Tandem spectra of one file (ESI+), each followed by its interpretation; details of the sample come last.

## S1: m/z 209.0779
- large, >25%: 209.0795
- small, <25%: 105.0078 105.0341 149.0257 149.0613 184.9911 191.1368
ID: Tentative composition C11H13O4+. This scan alone may not settle the call. Confidence 0.77. Eluted at 145 s.
Ranked candidates for C11H12O4 [M+H]+: 3,3-dimethoxy-1-phenylpropane-1,2-dione, COC(OC)C(=O)C(=O)c1ccccc1 (0.20); something else (0.80)
Assigned peaks: m/z 209.0795 C11H13O4+ precursor; m/z 149.0613 C9H9O2+ (loss of C2H4O2); m/z 105.0341 C7H5O+ (loss of C4H8O3)

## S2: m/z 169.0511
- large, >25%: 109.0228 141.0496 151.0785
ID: Tentative composition C8H9O4+. This scan alone may not settle the call. Eluted at 121 s.

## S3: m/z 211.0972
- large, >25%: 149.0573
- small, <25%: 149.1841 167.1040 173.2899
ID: Composition C11H15O4+; not identified further. This scan alone may not settle the call. Much of the strong signal is not assigned to this ion. Eluted at 124 s.

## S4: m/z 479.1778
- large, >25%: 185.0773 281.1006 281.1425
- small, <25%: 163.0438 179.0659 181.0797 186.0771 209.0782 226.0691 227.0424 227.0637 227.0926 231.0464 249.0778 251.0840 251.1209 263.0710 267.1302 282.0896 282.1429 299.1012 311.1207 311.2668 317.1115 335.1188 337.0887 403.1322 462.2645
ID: Composition C20H31O13+; not identified further. This scan alone may not settle the call. Eluted at 132 s.

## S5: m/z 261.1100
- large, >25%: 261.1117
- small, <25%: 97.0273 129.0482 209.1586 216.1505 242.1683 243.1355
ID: Tentative composition C13H18NaO4+. This ion alone may not settle the call. Eluted at 154 s.

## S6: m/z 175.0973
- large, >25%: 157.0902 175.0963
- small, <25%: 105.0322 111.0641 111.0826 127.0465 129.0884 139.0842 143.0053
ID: Composition C8H15O4+; not identified further. This scan alone may not settle the call. Eluted at 158 s.

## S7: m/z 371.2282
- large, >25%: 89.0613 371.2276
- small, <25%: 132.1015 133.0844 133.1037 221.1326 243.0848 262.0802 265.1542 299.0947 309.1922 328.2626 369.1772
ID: Composition C16H35O9+; not identified further. This scan alone may not settle the call. Eluted at 146 s.

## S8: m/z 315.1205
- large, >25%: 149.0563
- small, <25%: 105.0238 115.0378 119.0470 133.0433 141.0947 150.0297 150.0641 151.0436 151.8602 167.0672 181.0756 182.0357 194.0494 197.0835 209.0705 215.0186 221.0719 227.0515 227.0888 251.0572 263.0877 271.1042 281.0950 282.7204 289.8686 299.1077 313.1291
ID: Tentative composition C18H19O5+. This scan alone may not settle the call. Much of the strong signal is not assigned to this ion. Eluted at 134 s.

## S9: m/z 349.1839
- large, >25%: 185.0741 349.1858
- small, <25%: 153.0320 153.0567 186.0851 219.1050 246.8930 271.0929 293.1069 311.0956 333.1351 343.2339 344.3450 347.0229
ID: Tentative composition C14H30NaO8+. This ion alone may not settle the call. Eluted at 136 s.

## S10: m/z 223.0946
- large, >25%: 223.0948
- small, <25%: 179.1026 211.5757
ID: Tentative composition C12H15O4+. This scan alone may not settle the call. Eluted at 123 s.

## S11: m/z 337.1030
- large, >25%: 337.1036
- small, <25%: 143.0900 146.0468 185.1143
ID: Composition C18H18NaO5+; not identified further. This ion alone may not settle the call. Eluted at 138 s.

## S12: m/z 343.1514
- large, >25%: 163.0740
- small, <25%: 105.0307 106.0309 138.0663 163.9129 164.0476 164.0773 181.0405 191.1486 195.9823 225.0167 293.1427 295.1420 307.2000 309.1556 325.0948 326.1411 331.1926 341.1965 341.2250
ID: Likely Di(propylene glycol) dibenzoate, CC(COCC(C)OC(=O)c1ccccc1)OC(=O)c1ccccc1 (C20H22O5, [M+H]+). This scan alone may not settle the call. Confidence 0.76. Eluted at 155 s.
Ranked candidates for C20H22O5 [M+H]+: Di(propylene glycol) dibenzoate, CC(COCC(C)OC(=O)c1ccccc1)OC(=O)c1ccccc1 (0.76); 2-(2-benzoyloxypropoxy)propyl benzoate, CC(COC(=O)c1ccccc1)OCC(C)OC(=O)c1ccccc1 (0.05); 3-(3-benzoyloxypropoxy)propyl benzoate, O=C(OCCCOCCCOC(=O)c1ccccc1)c1ccccc1 (0.04); something else (0.15)
Assigned peaks: m/z 163.0740 C10H11O2+ from *CC(C)OC(=O)c1ccccc1

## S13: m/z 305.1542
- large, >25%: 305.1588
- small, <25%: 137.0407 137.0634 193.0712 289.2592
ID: Tentative composition C12H26NaO7+. This ion alone may not settle the call. Eluted at 124 s.

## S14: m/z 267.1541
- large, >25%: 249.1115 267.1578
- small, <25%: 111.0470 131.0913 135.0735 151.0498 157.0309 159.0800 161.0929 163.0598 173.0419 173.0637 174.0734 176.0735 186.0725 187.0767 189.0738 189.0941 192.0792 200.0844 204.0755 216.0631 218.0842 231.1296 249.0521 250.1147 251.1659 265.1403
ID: Tentative composition C13H24NaO4+. This scan alone may not settle the call. Eluted at 160 s.

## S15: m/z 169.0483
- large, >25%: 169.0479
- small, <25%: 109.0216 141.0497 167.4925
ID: Composition C8H9O4+; not identified further. This scan alone may not settle the call. Eluted at 125 s.

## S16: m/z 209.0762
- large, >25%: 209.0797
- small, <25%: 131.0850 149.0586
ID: Tentative composition C9H14NaO4+. This scan alone may not settle the call. Confidence 0.70. Eluted at 132 s.

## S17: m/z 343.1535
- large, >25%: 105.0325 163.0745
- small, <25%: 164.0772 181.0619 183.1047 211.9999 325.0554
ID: [M+H]+ of C20H22O5; best candidate, uncertain: Di(propylene glycol) dibenzoate, CC(COCC(C)OC(=O)c1ccccc1)OC(=O)c1ccccc1. This scan alone may not settle the call. Confidence 0.50. Eluted at 121 s.
Ranked candidates for C20H22O5 [M+H]+: Di(propylene glycol) dibenzoate, CC(COCC(C)OC(=O)c1ccccc1)OC(=O)c1ccccc1 (0.50); 3-(3-benzoyloxypropoxy)propyl benzoate, O=C(OCCCOCCCOC(=O)c1ccccc1)c1ccccc1 (0.07); 2-(2-benzoyloxypropoxy)propyl benzoate, CC(COC(=O)c1ccccc1)OCC(C)OC(=O)c1ccccc1 (0.06); something else (0.37)
Assigned peaks: m/z 163.0745 C10H11O2+ (loss of C10H12O3); m/z 105.0325 C7H5O+

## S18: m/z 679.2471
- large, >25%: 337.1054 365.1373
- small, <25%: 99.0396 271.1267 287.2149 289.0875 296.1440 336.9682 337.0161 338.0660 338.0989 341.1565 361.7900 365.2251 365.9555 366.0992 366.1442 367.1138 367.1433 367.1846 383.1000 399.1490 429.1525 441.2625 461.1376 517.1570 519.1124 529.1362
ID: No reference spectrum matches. Tentative formulas, best first: C35H39N2O12+ (score 0.11, explains 97%). Eluted at 156 s.

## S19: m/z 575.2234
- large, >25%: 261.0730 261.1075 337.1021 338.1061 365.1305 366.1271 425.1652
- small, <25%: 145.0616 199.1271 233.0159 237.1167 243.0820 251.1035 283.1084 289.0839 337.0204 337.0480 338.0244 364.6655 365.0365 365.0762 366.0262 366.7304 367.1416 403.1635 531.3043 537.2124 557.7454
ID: Tentative composition C31H36NaO9+. This scan alone may not settle the call. Eluted at 140 s.

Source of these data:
Organism or sample type: Homo sapiens
Mass spectrometer: maXis
This injection: method: reverse phase C18, positive ESI, maXis II; extract: 80% methanol; clinical group: deceased; treatment: decomposition of donor body outdoors; material: skin swab
Project: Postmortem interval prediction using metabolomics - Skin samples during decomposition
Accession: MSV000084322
